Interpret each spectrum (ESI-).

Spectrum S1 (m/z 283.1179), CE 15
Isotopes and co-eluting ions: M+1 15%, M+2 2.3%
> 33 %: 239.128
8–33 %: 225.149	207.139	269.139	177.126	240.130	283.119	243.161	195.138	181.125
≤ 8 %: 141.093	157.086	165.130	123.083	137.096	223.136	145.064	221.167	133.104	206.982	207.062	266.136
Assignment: Tentative composition C14H19O6-. RT = 5.9 min.
Peak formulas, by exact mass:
m/z 137.096 C9H13O-
m/z 141.093 C8H13O2-
m/z 157.086 C8H13O3-
m/z 181.125 C11H17O2-
m/z 195.138 C12H19O2-
m/z 239.128 C13H19O4-
m/z 283.119 C14H19O6- (precursor)

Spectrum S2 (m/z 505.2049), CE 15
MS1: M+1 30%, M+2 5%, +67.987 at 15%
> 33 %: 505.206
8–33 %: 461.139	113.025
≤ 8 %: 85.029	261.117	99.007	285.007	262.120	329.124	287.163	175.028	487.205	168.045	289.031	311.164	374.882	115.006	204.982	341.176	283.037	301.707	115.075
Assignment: Tentative composition C26H33O10-. A better scan would help confirm this. RT = 5.7 min

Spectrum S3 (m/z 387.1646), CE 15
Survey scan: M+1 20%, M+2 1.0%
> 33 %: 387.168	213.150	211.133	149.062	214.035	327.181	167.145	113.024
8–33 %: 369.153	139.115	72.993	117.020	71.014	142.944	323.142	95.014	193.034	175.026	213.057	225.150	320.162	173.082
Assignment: Tentative composition C18H27O9-. RT = 6.0 min.
Peak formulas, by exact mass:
m/z 71.014 C3H3O2-
m/z 72.993 C2HO3-
m/z 95.014 C5H3O2-
m/z 113.024 C5H5O3-
m/z 117.020 C4H5O4-
m/z 149.062 C9H9O2-
m/z 167.145 C11H19O-
m/z 173.082 C8H13O4-
m/z 175.026 C6H7O6-
m/z 211.133 C12H19O3-
m/z 213.150 C12H21O3-
m/z 225.150 C13H21O3-
m/z 369.153 C18H25O8-
m/z 387.168 C18H27O9- (precursor)

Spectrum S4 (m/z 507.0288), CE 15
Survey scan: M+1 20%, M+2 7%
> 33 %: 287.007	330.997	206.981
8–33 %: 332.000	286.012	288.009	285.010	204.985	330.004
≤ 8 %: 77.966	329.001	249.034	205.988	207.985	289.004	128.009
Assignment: [M-H]- of C18H19ClN2O11S; probably NS(=O)(=O)c1cc(C(=O)OC2OC(C(=O)O)C(O)C(O)C2O)c(NCc2ccco2)cc1Cl or a near isomer. Class: Organooxygen compounds. What was isolated is the M+2 isotope of that ion. RT = 5.9 min

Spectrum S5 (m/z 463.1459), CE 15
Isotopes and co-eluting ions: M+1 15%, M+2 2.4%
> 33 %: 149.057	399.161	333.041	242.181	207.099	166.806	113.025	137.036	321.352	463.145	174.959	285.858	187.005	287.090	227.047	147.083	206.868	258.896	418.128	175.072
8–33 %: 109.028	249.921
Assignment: Neutral losses: CH3NO to 418.128. No formula scored well. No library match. RT = 5.7 min

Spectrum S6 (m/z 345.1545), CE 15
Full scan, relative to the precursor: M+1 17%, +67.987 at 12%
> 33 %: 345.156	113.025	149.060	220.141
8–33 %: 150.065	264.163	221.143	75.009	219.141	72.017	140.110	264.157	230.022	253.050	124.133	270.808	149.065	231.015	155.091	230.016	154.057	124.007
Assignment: Tentative composition C16H25O8-. RT = 6.0 min

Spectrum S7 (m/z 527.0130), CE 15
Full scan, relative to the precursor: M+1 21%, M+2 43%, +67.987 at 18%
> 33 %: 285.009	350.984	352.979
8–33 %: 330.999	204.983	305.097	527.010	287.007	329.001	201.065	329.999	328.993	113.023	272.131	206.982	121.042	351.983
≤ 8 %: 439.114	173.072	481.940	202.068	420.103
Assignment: [M+Na-2H]- of C18H19ClN2O11S; probably NS(=O)(=O)c1cc(C(=O)OC2OC(C(=O)O)C(O)C(O)C2O)c(NCc2ccco2)cc1Cl or a near isomer. This ion alone may not settle the call. RT = 5.9 min.
Peak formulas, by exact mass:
m/z 350.984 C12H9ClN2NaO5S-
m/z 527.010 C18H17ClN2NaO11S- (precursor)

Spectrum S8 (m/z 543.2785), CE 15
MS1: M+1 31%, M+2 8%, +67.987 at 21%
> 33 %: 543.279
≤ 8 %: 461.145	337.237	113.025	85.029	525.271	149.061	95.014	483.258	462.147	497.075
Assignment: Neutral losses: H2O to 525.271, C2H4O2 to 483.258. No formula scored well. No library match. RT = 5.6 min

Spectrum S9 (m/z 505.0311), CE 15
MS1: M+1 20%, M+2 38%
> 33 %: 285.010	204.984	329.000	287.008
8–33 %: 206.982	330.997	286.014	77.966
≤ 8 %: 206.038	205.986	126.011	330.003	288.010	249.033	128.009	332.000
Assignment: [M-H]- of C18H19ClN2O11S; probably NS(=O)(=O)c1cc(C(=O)OC2OC(C(=O)O)C(O)C(O)C2O)c(NCc2ccco2)cc1Cl or a near isomer. RT = 5.8 min.
Structure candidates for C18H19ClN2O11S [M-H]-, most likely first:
NS(=O)(=O)c1cc(C(=O)OC2OC(C(=O)O)C(O)C(O)C2O)c(NCc2ccco2)cc1Cl 0.82
none of these 0.18
Peak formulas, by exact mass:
m/z 126.011 C6H5ClN-
m/z 206.038 C11H9ClNO-
m/z 329.000 C12H10ClN2O5S-

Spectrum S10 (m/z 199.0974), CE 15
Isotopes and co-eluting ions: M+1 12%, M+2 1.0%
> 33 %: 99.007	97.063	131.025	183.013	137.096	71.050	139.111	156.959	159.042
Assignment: Tentative composition C10H15O4-. Some main peaks are unassigned, so the spectrum may be mixed. RT = 6.0 min

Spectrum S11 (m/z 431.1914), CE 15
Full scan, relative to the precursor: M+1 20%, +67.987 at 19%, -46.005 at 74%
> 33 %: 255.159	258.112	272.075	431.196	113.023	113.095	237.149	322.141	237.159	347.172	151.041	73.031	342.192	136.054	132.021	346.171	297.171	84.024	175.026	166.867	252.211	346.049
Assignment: Tentative composition C20H31O10-. A better scan would help confirm this. RT = 5.8 min.
Peak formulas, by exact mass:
m/z 73.031 C3H5O2-
m/z 151.041 C8H7O3-
m/z 175.026 C6H7O6-
m/z 237.149 C14H21O3-
m/z 255.159 C14H23O4-
m/z 297.171 C16H25O5-
m/z 347.172 C16H27O8-
m/z 431.196 C20H31O10- (precursor)

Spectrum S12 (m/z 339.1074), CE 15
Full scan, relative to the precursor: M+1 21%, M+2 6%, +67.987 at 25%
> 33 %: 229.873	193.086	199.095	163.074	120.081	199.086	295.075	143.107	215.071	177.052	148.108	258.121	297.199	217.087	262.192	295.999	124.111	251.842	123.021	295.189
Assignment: Tentative composition C16H19O8-. A better scan would help confirm this. Some main peaks are unassigned, so the spectrum may be mixed. RT = 5.7 min

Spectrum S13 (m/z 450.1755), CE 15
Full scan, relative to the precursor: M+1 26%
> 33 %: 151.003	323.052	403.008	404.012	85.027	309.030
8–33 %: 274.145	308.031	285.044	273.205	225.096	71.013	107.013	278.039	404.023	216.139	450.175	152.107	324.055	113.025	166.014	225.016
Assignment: Neutral losses: C6H8O6 to 274.145. No formula scored well. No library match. RT = 5.9 min

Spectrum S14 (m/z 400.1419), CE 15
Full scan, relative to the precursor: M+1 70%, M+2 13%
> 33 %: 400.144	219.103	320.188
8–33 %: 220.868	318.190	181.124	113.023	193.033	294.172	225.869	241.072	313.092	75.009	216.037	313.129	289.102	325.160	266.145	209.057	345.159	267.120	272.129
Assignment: Neutral losses: SO3 to 320.188. No formula scored well. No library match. RT = 5.8 min

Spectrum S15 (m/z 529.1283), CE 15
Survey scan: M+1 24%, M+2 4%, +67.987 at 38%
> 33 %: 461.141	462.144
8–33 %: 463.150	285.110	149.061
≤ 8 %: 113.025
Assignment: Tentative formulas, best first: C25H25N2O9S-, score 0.10. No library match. RT = 5.6 min

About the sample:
MS platform: Waters SYNAPT G2-S
